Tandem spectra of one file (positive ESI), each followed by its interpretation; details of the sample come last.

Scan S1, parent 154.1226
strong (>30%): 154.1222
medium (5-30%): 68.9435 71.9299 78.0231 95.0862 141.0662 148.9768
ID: Best ion formula, uncertain: C9H16NO+. tR 943 s.

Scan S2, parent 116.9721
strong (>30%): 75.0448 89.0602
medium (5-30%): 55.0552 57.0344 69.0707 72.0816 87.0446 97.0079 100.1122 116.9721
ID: No annotation. tR 971 s.

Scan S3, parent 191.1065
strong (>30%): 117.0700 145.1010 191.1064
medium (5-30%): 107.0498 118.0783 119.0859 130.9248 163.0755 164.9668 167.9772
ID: Mass differences fit C2H4 to 163.0755, CH2O2 to 145.1010. Ion C12H15O2+, likely [M+H]+ of C12H14O2; structure open. tR 984 s.

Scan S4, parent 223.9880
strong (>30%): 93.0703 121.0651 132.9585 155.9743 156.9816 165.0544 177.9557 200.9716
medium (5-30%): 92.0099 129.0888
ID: Likely inorganic or metal-containing ion. This scan alone may not settle the call. tR 1007 s.

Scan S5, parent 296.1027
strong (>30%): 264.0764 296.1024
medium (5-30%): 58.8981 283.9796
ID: [M+H]+ of C16H13N3O3, probably Mebendazole, COC(=O)Nc1nc2ccc(C(=O)c3ccccc3)cc2[nH]1. tR 1034 s.

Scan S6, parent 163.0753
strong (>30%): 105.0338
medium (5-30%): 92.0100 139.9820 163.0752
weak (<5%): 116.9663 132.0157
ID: Ion C10H11O2+, likely [M+H]+ of C10H10O2; structure open. tR 1218 s.
Structure candidates for C10H10O2 [M+H]+, most likely first: 0.31 Allyl benzoate, C=CCOC(=O)c1ccccc1; 0.09 Benzoylacetone, CC(=O)CC(=O)c1ccccc1; 0.08 3-methyl-2,4-benzodioxepine, CC1OC=c2ccccc2=CO1; 0.52 not listed

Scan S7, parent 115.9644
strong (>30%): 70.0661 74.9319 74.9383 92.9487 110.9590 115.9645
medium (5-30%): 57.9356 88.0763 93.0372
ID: Likely inorganic or metal-containing ion. tR 1308 s.

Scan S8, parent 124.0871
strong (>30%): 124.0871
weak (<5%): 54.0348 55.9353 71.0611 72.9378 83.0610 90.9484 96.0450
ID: Likely inorganic or metal-containing ion. This scan alone may not settle the call. tR 1319 s.

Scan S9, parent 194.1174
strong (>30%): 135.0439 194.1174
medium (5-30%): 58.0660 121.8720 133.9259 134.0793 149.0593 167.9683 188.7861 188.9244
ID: Mass differences fit C2H7N to 149.0593, C3H9N to 135.0439. Ion formula C11H16NO2+; adduct and structure open. This scan alone may not settle the call. tR 1371 s.

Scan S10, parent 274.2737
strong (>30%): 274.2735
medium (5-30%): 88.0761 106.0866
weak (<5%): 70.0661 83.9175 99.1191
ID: Ion formula C16H36NO2+; adduct and structure open. tR 1423 s.
Structure candidates, most likely first: 0.30 Palmitic acid, CCCCCCCCCCCCCCCC(=O)O as [M+NH4]+; 0.20 Lauryldiethanolamine, CCCCCCCCCCCCN(CCO)CCO as [M+H]+; 0.03 Methyl pentadecanoate, CCCCCCCCCCCCCCC(=O)OC as [M+NH4]+; 0.47 not listed

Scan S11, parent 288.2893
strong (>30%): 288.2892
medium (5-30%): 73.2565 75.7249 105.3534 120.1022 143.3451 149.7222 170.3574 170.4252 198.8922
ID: Ion formula C17H38NO2+; adduct and structure open. This scan alone may not settle the call. tR 1440 s.

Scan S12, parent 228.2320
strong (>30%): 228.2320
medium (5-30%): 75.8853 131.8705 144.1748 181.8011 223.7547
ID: Ion C14H30NO+, likely [M+H]+ of C14H29NO; structure open. tR 1442 s.

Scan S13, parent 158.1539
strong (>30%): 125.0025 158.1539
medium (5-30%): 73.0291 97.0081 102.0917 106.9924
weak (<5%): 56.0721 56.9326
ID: Mass differences fit C4H8 to 102.0917. Ion C9H20NO+, likely [M+H]+ of C9H19NO; structure open. tR 1550 s.

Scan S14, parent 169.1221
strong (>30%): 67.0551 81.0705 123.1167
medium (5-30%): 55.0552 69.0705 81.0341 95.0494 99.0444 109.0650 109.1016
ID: Mass differences fit CH2O2 to 123.1167, C2H4O2 to 109.1016. Best ion formula, uncertain: C10H17O2+. This spectrum alone may not be enough to confirm it. tR 1625 s.

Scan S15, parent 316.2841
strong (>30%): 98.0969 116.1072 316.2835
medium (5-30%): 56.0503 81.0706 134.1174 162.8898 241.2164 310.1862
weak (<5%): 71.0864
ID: Small ions: 116.1072 C6H14NO+, 98.0969 C6H12N+, 81.0706 C6H9+. Tentative formulas, best first: C18H38NO3+, score 0.82. The first would be C18H37NO3 as [M+H]+. tR 1683 s.

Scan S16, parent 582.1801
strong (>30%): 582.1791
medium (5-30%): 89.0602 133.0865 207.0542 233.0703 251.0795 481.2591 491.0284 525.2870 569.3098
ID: Small ions: 133.0865 C6H13O3+, 89.0602 C4H9O2+. Commonly read as 133.0865 (polyethylene glycol unit), 89.0602 (polyethylene glycol unit), though other structures fit. tR 2038 s.

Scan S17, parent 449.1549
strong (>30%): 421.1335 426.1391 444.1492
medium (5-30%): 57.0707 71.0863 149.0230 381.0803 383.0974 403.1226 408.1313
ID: Not annotated. tR 2066 s.

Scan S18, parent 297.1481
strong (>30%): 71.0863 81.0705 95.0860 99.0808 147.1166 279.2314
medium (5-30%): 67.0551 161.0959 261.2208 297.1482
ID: Best ion formula, uncertain: C19H21O3+. This spectrum alone may not be enough to confirm it. tR 2100 s.
Structure candidates for C19H20O3 [M+H]+, most likely first: 0.23 Platyphyllenone, O=C(C=CCCc1ccc(O)cc1)CCc1ccc(O)cc1; 0.77 not listed

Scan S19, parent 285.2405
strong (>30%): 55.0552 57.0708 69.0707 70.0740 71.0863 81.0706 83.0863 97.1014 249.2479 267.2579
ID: Small ions: 83.0863 C6H11+, 81.0706 C6H9+. tR 2188 s.

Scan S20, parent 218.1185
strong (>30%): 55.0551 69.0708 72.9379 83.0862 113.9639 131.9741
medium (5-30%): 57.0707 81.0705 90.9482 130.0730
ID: Small ions: 83.0862 C6H11+, 81.0705 C6H9+. tR 2254 s.

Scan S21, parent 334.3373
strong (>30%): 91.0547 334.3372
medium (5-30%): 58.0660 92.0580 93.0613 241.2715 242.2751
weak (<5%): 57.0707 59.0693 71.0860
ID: Small ions: 91.0547 C7H7+, 71.0860 C5H11+. Commonly read as 91.0547 (benzyl or tropylium), though other structures fit. tR 2268 s.

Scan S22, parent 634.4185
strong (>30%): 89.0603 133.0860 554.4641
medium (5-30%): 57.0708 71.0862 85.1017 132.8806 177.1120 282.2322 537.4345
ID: Mass differences fit SO3 to 554.4641. Small ions: 133.0860 C6H13O3+, 89.0603 C4H9O2+, 71.0862 C5H11+. Commonly read as 133.0860 (polyethylene glycol unit), 89.0603 (polyethylene glycol unit), though other structures fit. tR 2286 s.

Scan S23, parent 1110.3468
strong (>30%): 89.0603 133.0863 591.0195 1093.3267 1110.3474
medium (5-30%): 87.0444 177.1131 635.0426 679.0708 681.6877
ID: Mass differences fit NH3 to 1093.3267. Small ions: 133.0863 C6H13O3+, 89.0603 C4H9O2+, 87.0444 C4H7O2+. Commonly read as 133.0863 (polyethylene glycol unit), 89.0603 (polyethylene glycol unit), though other structures fit. tR 2295 s.

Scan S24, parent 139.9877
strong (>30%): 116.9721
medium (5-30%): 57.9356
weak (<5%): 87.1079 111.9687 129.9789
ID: Likely inorganic or metal-containing ion. tR 2331 s.

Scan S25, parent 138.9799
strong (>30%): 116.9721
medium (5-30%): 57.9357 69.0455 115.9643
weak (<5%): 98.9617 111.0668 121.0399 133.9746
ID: Likely inorganic or metal-containing ion. tR 2337 s.

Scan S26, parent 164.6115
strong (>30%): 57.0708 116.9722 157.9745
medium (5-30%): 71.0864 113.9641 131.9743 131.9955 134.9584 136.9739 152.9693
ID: Likely inorganic or metal-containing ion. tR 2346 s.

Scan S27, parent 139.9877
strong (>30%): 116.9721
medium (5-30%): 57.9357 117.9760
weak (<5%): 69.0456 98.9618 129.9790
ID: Likely inorganic or metal-containing ion. tR 2361 s.

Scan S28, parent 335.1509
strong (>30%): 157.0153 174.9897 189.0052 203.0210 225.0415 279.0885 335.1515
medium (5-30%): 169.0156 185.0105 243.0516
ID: Probably not a sample metabolite as such: nickel adduct ion, NiC18H29O2+. tR 2372 s.

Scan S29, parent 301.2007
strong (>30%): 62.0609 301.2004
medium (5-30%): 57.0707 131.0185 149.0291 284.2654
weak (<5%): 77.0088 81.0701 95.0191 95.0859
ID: Small ions: 95.0859 C7H11+, 81.0701 C6H9+. tR 2373 s.

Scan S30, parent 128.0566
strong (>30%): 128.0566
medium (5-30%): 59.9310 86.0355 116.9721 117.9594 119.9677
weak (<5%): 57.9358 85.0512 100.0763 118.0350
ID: Mass differences fit HNCO to 85.0512. [M+H]+ of C3H5N5O; a weak lead is Ammeline, Nc1nc(N)nc(O)n1 or something close to it. tR 2402 s.

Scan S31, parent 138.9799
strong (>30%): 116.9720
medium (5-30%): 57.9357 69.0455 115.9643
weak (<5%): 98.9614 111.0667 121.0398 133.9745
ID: Likely inorganic or metal-containing ion. tR 2402 s.

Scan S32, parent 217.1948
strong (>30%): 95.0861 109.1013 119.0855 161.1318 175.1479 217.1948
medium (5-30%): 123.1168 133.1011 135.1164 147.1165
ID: Mass differences fit C3H6 to 175.1479. Ion formula C16H25+; adduct and structure open. tR 2406 s.

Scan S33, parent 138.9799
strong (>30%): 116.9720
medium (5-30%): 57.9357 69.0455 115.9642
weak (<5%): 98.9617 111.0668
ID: Likely inorganic or metal-containing ion. tR 2442 s.

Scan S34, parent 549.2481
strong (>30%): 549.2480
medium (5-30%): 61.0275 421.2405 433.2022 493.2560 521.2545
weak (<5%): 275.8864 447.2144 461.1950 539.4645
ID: Mass differences fit CO to 521.2545. tR 2458 s.

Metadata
Acquired on: Q Exactive
Method: iterative inclusion list acquisition
Material: sewage sludge
Dataset: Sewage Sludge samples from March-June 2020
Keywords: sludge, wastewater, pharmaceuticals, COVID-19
